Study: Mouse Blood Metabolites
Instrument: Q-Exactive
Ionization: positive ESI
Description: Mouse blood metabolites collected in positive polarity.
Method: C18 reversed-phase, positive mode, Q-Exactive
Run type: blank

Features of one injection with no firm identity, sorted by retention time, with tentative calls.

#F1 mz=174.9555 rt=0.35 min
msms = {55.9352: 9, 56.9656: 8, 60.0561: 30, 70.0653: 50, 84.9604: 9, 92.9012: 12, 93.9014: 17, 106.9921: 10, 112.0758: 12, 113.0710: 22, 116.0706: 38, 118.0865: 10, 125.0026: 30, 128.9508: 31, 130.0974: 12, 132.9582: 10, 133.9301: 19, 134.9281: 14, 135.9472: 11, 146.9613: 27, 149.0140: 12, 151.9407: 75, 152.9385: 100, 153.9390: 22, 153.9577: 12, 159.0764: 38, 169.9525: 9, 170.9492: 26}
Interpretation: Likely inorganic or metal-containing ion.

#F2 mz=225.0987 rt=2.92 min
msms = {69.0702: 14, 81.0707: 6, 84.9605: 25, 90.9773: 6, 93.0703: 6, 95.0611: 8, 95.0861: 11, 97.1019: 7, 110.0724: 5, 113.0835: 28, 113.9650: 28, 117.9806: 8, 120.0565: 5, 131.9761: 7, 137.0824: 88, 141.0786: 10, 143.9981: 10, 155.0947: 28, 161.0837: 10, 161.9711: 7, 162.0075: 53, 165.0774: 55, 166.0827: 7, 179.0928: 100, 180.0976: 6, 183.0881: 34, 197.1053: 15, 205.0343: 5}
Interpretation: Losses from the precursor: C2H2O to 183.0881, CH2O2 to 179.0928, C2H4O2 to 165.0774, CH2O2 + H2O to 161.0837. Ion C9H13N4O3+, likely [M+H]+ of C9H12N4O3; structure open.

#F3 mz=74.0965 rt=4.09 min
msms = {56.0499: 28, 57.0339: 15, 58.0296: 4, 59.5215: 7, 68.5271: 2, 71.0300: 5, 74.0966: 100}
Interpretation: Tentative composition C4H12N+. May be an in-source fragment.

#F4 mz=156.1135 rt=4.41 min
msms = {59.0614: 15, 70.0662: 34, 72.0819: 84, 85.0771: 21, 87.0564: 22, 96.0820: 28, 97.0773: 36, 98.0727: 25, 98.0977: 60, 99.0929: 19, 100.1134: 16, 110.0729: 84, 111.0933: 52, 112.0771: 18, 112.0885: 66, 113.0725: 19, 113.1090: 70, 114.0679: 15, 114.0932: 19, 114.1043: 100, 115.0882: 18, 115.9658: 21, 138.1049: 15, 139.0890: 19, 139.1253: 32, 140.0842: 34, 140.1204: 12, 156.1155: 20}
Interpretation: Losses from the precursor: HNCO to 113.1090, CH3NO to 111.0933, C2H6O to 110.0729. Ion formula C7H14N3O+; adduct and structure open. This ion alone may not settle the call.

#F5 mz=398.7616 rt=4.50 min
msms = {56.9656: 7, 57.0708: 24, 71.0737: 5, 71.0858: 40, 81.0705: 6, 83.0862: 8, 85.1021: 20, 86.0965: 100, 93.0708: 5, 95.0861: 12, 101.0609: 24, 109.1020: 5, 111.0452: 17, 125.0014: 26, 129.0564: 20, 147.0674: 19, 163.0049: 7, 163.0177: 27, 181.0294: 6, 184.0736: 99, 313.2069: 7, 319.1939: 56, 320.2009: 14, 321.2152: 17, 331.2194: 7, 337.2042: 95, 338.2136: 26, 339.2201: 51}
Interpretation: By mass alone: 111.0452 C6H7O2+, 86.0965 C5H12N+, 85.1021 C6H13+, 71.0858 C5H11+, 57.0708 C4H9+.

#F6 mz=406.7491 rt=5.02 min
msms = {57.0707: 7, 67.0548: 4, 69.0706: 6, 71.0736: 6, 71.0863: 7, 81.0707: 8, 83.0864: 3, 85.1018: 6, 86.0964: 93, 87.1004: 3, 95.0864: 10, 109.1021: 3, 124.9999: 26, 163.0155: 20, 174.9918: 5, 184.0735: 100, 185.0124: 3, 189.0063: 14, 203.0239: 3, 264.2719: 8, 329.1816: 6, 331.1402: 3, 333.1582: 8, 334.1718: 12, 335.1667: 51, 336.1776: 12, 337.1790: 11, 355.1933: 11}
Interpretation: By mass alone: 95.0864 C7H11+, 86.0964 C5H12N+, 81.0707 C6H9+, 71.0863 C5H11+, 57.0707 C4H9+.
